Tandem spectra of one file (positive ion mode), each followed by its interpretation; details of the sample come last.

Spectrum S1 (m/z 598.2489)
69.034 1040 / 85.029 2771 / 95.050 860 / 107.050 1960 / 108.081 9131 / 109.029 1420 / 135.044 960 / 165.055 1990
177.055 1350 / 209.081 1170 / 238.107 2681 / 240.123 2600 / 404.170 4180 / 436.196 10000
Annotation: Ion formula probably C28H40NO13+. Estimated probability 0.83. CE 27.5.
Peak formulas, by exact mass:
69.034 C4H5O+
85.029 C4H5O2+
95.050 C6H7O+
107.050 C7H7O+
108.081 C7H10N+
109.029 C6H5O2+
135.044 C8H7O2+
165.055 C9H9O3+
177.055 C10H9O3+
209.081 C11H13O4+
238.107 C12H16NO4+
240.123 C12H18NO4+
404.170 C21H26NO7+
436.196 C22H30NO8+

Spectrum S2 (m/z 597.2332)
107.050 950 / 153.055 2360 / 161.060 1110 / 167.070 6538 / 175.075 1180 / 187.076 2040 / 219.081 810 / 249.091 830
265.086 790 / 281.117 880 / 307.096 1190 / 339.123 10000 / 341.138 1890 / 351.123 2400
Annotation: Ion C32H37O11+, likely [M+H]+ of C32H36O11; structure open. Estimated probability 0.79. CE 27.5.
Peak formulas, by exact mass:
107.050 C7H7O+
153.055 C8H9O3+
161.060 C10H9O2+
167.070 C9H11O3+
175.075 C11H11O2+
187.076 C12H11O2+
219.081 C16H11O+
249.091 C17H13O2+
265.086 C17H13O3+
281.117 C18H17O3+
307.096 C19H15O4+
339.123 C20H19O5+
341.138 C20H21O5+
351.123 C21H19O5+

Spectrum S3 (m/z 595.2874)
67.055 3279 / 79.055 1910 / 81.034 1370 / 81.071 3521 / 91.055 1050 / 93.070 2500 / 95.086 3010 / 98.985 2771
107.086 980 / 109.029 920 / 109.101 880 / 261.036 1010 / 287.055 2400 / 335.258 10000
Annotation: Tentatively the lipid LPI 18:3 (C27H47O12P, [M+H]+). Estimated probability 0.64. CE 27.5.
Peak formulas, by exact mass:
67.055 C5H7+
79.055 C6H7+
81.034 C5H5O+
81.071 C6H9+
91.055 C7H7+
93.070 C7H9+
95.086 C7H11+
98.985 H4O4P+
107.086 C8H11+
109.029 C6H5O2+
109.101 C8H13+
287.055 C15H11O6+
335.258 C21H35O3+

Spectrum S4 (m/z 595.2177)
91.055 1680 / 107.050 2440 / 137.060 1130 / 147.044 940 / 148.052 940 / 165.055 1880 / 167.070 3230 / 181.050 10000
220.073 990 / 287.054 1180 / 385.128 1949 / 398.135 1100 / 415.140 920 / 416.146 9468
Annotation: Small ions: 107.050 C7H7O+, 91.055 C7H7+. Commonly read as 91.055 (benzyl or tropylium), though other structures fit. No confident formula. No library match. CE 27.5.

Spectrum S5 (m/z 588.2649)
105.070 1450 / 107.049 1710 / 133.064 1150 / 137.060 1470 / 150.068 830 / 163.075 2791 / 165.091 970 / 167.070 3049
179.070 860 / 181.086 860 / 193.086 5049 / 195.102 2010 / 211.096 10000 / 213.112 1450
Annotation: Tentatively COc1cc(C(O)C(CO)Oc2c(OC)cc(CCCO)cc2OC)ccc1OC1OC(CO)C(O)C(O)C1O or a related isomer (C27H38O13, [M+NH4]+). Class: Lignan glycosides. Estimated probability 0.50. CE 27.5.
Peak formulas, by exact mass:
105.070 C8H9+
107.049 C7H7O+
133.064 C9H9O+
137.060 C8H9O2+
163.075 C10H11O2+
165.091 C10H13O2+
167.070 C9H11O3+
179.070 C10H11O3+
181.086 C10H13O3+
193.086 C11H13O3+
195.102 C11H15O3+
211.096 C11H15O4+
213.112 C11H17O4+

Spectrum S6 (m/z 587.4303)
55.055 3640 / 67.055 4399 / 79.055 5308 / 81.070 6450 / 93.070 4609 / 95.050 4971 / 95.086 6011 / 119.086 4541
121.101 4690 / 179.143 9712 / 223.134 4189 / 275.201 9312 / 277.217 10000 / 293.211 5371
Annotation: Small ions: 121.101 C9H13+, 119.086 C9H11+, 95.086 C7H11+, 95.050 C6H7O+, 93.070 C7H9+, 81.070 C6H9+, 79.055 C6H7+, 67.055 C5H7+. No confident formula. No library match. CE 27.5.

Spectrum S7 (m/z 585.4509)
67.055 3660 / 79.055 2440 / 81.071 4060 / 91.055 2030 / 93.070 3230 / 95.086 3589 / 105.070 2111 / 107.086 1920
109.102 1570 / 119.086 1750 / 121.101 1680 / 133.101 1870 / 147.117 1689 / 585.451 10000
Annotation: Ion formula probably C37H61O5+. CE 27.5.
Peak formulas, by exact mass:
67.055 C5H7+
79.055 C6H7+
81.071 C6H9+
91.055 C7H7+
93.070 C7H9+
95.086 C7H11+
105.070 C8H9+
107.086 C8H11+
109.102 C8H13+
119.086 C9H11+
121.101 C9H13+
133.101 C10H13+
147.117 C11H15+
585.451 precursor

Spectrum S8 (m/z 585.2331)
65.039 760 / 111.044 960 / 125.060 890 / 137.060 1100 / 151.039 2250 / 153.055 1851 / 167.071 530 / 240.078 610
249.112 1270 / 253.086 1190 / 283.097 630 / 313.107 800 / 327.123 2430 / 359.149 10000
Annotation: Ion C31H37O11+, likely [M+H]+ of C31H36O11; structure open. Estimated probability 0.80. CE 27.5.
Structure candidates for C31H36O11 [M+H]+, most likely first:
COc1cc(C(=O)C(CO)Oc2c(OC)cc(C3Oc4c(OC)cc(CCCO)cc4C3CO)cc2OC)ccc1O (in silico) (0.15)
none of these (0.85)
Peak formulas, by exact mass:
65.039 C5H5+
111.044 C6H7O2+
125.060 C7H9O2+
137.060 C8H9O2+
151.039 C8H7O3+
153.055 C8H9O3+
167.071 C9H11O3+
249.112 C14H17O4+
253.086 C16H13O3+
283.097 C17H15O4+
313.107 C18H17O5+
327.123 C19H19O5+
359.149 C20H23O6+

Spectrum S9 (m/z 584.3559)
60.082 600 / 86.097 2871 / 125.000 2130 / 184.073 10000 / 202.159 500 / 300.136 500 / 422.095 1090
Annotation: Tentative formulas, best first: C27H55NO10P+ (score 0.59, explains 71%); C32H51NNaO7+ (score 0.29, explains 71%). Assuming C27H55NO10P+: main product ions: 300.136 C14H23NO4P+, 202.159 C14H20N+, 184.073 C5H15NO4P+, 125.000 C2H6O4P+, 86.097 C5H12N+, 60.082 C3H10N+. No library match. CE 27.5.

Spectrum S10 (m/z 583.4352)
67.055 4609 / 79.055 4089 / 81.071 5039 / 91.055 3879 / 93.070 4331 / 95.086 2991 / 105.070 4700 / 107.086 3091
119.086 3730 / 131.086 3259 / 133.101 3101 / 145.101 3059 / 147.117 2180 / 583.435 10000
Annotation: Ion formula probably C37H59O5+. CE 27.5.
Peak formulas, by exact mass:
67.055 C5H7+
79.055 C6H7+
81.071 C6H9+
91.055 C7H7+
93.070 C7H9+
95.086 C7H11+
105.070 C8H9+
107.086 C8H11+
119.086 C9H11+
131.086 C10H11+
133.101 C10H13+
145.101 C11H13+
147.117 C11H15+
583.435 precursor

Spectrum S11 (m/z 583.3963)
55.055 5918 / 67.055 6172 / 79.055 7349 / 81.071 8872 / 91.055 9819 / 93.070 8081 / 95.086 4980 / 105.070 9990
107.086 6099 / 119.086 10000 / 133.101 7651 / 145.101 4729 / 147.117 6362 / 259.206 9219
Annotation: Small ions: 147.117 C11H15+, 145.101 C11H13+, 133.101 C10H13+, 119.086 C9H11+, 107.086 C8H11+, 105.070 C8H9+, 95.086 C7H11+, 93.070 C7H9+, 91.055 C7H7+, 81.071 C6H9+. Commonly read as 91.055 (benzyl or tropylium), though other structures fit. Tentative formulas, best first: C34H56NaO6+ (score 0.11, explains 77%). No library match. CE 27.5.

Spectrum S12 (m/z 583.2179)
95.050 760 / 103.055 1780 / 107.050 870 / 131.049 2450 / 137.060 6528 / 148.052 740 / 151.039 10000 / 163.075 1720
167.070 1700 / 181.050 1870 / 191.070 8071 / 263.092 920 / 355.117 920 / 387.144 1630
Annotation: Ion C31H35O11+, likely [M+H]+ of C31H34O11; structure open. Class: Furanoid lignans. Estimated probability 0.83. CE 27.5.
Peak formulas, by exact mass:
95.050 C6H7O+
103.055 C8H7+
107.050 C7H7O+
131.049 C9H7O+
137.060 C8H9O2+
151.039 C8H7O3+
163.075 C10H11O2+
167.070 C9H11O3+
181.050 C9H9O4+
191.070 C11H11O3+
263.092 C14H15O5+
355.117 C20H19O6+
387.144 C21H23O7+

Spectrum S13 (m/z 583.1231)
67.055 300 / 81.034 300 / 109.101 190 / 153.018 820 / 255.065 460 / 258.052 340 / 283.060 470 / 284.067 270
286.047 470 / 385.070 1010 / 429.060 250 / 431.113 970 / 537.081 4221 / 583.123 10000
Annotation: Mass differences fit C2H6O to 537.081. Small ions: 81.034 C5H5O+. No confident formula. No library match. CE 27.5.

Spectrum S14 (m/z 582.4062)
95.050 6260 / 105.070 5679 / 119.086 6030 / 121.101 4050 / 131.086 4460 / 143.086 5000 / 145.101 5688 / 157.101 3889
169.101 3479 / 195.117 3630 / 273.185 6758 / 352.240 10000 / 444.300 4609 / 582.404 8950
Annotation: Small ions: 169.101 C13H13+, 157.101 C12H13+, 145.101 C11H13+, 143.086 C11H11+, 131.086 C10H11+, 121.101 C9H13+, 119.086 C9H11+, 105.070 C8H9+, 95.050 C6H7O+. No confident formula. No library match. CE 27.5.

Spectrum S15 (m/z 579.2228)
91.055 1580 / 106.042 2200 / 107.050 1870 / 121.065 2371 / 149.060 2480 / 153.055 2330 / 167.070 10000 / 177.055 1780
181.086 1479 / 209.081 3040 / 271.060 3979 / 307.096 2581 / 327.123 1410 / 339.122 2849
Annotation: Ion formula probably C32H35O10+. Estimated probability 0.59. CE 27.5.
Peak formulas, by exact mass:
91.055 C7H7+
106.042 C7H6O+•
107.050 C7H7O+
121.065 C8H9O+
149.060 C9H9O2+
153.055 C8H9O3+
167.070 C9H11O3+
177.055 C10H9O3+
181.086 C10H13O3+
209.081 C11H13O4+
271.060 C15H11O5+
307.096 C19H15O4+
327.123 C19H19O5+

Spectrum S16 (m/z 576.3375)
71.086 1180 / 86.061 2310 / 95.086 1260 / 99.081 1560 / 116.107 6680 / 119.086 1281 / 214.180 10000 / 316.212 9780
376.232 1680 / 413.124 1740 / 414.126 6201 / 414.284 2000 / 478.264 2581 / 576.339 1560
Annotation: Ion formula probably C28H50NO11+. Estimated probability 0.81. CE 27.5.
Peak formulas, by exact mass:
71.086 C5H11+
86.061 C4H8NO+
95.086 C7H11+
99.081 C6H11O+
116.107 C6H14NO+
119.086 C9H11+
214.180 C12H24NO2+
316.212 C16H30NO5+
576.339 precursor

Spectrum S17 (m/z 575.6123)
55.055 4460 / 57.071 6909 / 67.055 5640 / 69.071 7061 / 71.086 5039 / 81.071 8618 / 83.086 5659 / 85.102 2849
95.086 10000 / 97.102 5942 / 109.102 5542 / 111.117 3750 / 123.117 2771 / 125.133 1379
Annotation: Ion formula probably C40H79O+. Estimated probability 0.81. CE 27.5.
Peak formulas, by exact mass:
55.055 C4H7+
57.071 C4H9+
67.055 C5H7+
69.071 C5H9+
71.086 C5H11+
81.071 C6H9+
83.086 C6H11+
85.102 C6H13+
95.086 C7H11+
97.102 C7H13+
109.102 C8H13+
111.117 C8H15+
123.117 C9H15+
125.133 C9H17+

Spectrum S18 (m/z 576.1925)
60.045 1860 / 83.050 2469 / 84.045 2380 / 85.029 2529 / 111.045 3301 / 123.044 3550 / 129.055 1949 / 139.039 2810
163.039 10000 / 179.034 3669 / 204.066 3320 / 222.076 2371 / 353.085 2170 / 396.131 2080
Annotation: Ion formula probably C24H34NO15+. Estimated probability 0.83. CE 27.5.
Peak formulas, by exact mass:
83.050 C5H7O+
85.029 C4H5O2+
111.045 C6H7O2+
123.044 C7H7O2+
129.055 C6H9O3+
139.039 C7H7O3+
163.039 C9H7O3+
179.034 C9H7O4+
204.066 C11H10NO3+
222.076 C11H12NO4+

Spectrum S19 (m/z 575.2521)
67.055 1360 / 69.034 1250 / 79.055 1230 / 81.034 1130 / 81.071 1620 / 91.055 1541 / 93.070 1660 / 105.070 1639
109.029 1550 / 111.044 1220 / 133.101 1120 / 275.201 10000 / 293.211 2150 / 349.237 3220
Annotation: Tentative formulas, best first: C27H43O11S+ (score 0.72, explains 83%). Top candidate: [M+H]+ of C27H42O11S. Assuming C27H43O11S+: main product ions: 349.237 C21H33O4+, 293.211 C18H29O3+, 275.201 C18H27O2+, 133.101 C10H13+, 111.044 C6H7O2+, 109.029 C6H5O2+, 105.070 C8H9+, 93.070 C7H9+, 91.055 C7H7+, 81.071 C6H9+, 81.034 C5H5O+, 79.055 C6H7+, 69.034 C4H5O+, 67.055 C5H7+. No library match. CE 27.5.

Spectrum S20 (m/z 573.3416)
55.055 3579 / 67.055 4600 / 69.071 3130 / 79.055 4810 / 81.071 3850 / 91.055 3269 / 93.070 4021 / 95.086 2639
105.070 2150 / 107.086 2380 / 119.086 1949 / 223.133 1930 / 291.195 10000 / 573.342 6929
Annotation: Small ions: 119.086 C9H11+, 107.086 C8H11+, 105.070 C8H9+, 95.086 C7H11+, 93.070 C7H9+, 91.055 C7H7+, 81.071 C6H9+, 79.055 C6H7+. Commonly read as 91.055 (benzyl or tropylium), though other structures fit. No confident formula. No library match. CE 27.5.

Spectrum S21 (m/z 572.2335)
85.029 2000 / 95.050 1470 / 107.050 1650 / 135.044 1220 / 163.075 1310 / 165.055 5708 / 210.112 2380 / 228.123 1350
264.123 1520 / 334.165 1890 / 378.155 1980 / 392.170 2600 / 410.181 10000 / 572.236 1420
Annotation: Ion C26H38NO13+, likely [M+H]+ of C26H37NO13; structure open. Estimated probability 0.84. CE 27.5.
Structure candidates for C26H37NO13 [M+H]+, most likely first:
C=CC1C(OC2OC(CO)C(O)C(O)C2O)OC=C(C(=O)OC)C1CCC1=CC(C(=O)O)=CN(CC(O)CO)C1 (in silico) (0.13)
C=CC1C(OC2OC(CO)C(O)C(O)C2O)OC=C(C(=O)OC)C1C(O)C(O)C1=CC(C(=O)O)=CN(CCC)C1 (in silico) (0.10)
none of these (0.77)
Peak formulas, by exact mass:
85.029 C4H5O2+
95.050 C6H7O+
107.050 C7H7O+
135.044 C8H7O2+
163.075 C10H11O2+
165.055 C9H9O3+
210.112 C11H16NO3+
228.123 C11H18NO4+
264.123 C14H18NO4+
334.165 C18H24NO5+
378.155 C19H24NO7+
392.170 C20H26NO7+
410.181 C20H28NO8+
572.236 precursor

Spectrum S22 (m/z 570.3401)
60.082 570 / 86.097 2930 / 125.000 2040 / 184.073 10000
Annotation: Tentative formulas, best first: C31H49NNaO7+ (score 0.63, explains 84%). Top candidate: [M+Na]+ of C31H49NO7. Assuming C31H49NNaO7+: fragment formulas: 184.073 C10H11NNaO+, 86.097 C5H12N+, 60.082 C3H10N+. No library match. CE 27.5.

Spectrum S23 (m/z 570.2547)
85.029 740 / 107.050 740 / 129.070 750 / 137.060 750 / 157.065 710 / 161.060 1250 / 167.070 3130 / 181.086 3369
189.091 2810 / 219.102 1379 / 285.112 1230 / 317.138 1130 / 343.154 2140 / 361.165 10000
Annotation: Tentatively COc1cc(C2Oc3c(OC)cc(CCCO)cc3C2COC2OC(CO)C(O)C(O)C2O)cc(OC)c1O or a related isomer (C27H36O12, [M+NH4]+). Class: 2-arylbenzofuran flavonoids. Estimated probability 0.52. CE 27.5.
Structure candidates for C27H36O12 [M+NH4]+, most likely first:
COc1cc(C2Oc3c(OC)cc(CCCO)cc3C2COC2OC(CO)C(O)C(O)C2O)cc(OC)c1O (0.29)
none of these (0.71)
Peak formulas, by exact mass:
85.029 C4H5O2+
107.050 C7H7O+
129.070 C10H9+
137.060 C8H9O2+
157.065 C11H9O+
161.060 C10H9O2+
167.070 C9H11O3+
181.086 C10H13O3+
189.091 C12H13O2+
219.102 C13H15O3+
285.112 C17H17O4+
317.138 C18H21O5+
343.154 C20H23O5+
361.165 C20H25O6+

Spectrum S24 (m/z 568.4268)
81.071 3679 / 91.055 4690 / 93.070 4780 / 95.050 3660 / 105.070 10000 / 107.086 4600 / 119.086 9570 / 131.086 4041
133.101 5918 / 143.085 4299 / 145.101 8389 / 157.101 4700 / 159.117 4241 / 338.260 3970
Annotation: Small ions: 159.117 C12H15+, 157.101 C12H13+, 145.101 C11H13+, 143.085 C11H11+, 133.101 C10H13+, 131.086 C10H11+, 119.086 C9H11+, 107.086 C8H11+, 105.070 C8H9+, 95.050 C6H7O+, 93.070 C7H9+, 91.055 C7H7+, 81.071 C6H9+. Commonly read as 91.055 (benzyl or tropylium), though other structures fit. Tentative formulas, best first: C38H54N3O+ (score 0.09, explains 96%). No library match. CE 27.5.

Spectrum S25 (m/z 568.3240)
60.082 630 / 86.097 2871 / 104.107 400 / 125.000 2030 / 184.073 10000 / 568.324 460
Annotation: Tentatively the lipid PC 18:1;O2 (C26H50NO10P, [M+H]+). Estimated probability 0.88. CE 27.5.
Peak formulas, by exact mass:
60.082 C3H10N+
86.097 C5H12N+
104.107 C5H14NO+
125.000 C2H6O4P+
184.073 C5H15NO4P+
568.324 precursor

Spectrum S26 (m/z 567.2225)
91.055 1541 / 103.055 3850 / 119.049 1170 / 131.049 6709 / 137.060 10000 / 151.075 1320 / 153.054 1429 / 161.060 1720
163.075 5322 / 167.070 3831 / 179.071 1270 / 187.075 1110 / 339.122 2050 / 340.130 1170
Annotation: Ion C31H35O10+, likely [M+H-H2O]+ of C31H36O11; structure open. Estimated probability 0.82. CE 27.5.
Structure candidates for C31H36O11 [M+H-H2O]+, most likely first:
Hedyotol C, COc1cc(C(O)C(CO)Oc2c(OC)cc(C3OCC4C(c5ccc(O)c(OC)c5)OCC34)cc2OC)ccc1O (0.07)
COc1ccc(C(O)C(CO)Oc2c(OC)cc(C3OCC4C(c5ccc(O)c(OC)c5)OCC34)cc2OC)cc1O (0.05)
none of these (0.88)
Peak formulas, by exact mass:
91.055 C7H7+
103.055 C8H7+
119.049 C8H7O+
131.049 C9H7O+
137.060 C8H9O2+
151.075 C9H11O2+
153.054 C8H9O3+
161.060 C10H9O2+
163.075 C10H11O2+
167.070 C9H11O3+
179.071 C10H11O3+
187.075 C12H11O2+
339.122 C20H19O5+
340.130 C20H20O5+•

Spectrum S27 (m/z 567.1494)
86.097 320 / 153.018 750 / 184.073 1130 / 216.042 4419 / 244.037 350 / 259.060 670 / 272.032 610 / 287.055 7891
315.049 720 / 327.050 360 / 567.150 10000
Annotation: Ion formula probably C29H27O12+. Estimated probability 0.59. CE 27.5.
Peak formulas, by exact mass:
153.018 C7H5O4+
184.073 C9H12O4+•
216.042 C12H8O4+•
259.060 C14H11O5+
287.055 C15H11O6+
327.050 C17H11O7+
567.150 precursor

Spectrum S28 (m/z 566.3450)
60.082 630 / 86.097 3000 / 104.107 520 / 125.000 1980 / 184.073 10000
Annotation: Tentatively the lipid PC 19:1;O (C27H52NO9P, [M+H]+). Estimated probability 0.88. CE 27.5.
Peak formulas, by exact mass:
60.082 C3H10N+
86.097 C5H12N+
104.107 C5H14NO+
125.000 C2H6O4P+
184.073 C5H15NO4P+

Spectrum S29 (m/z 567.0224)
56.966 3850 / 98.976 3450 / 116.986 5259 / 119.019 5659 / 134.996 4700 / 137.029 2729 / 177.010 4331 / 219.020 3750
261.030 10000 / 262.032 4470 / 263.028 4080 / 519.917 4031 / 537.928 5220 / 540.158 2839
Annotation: No confident formula. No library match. CE 27.5.

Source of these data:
Species named by the depositors: Lonicera japonica
MS platform: Q Exactive
Project: Reference metabolome of Lonicera japonica, several tissues, redundant spectra removed
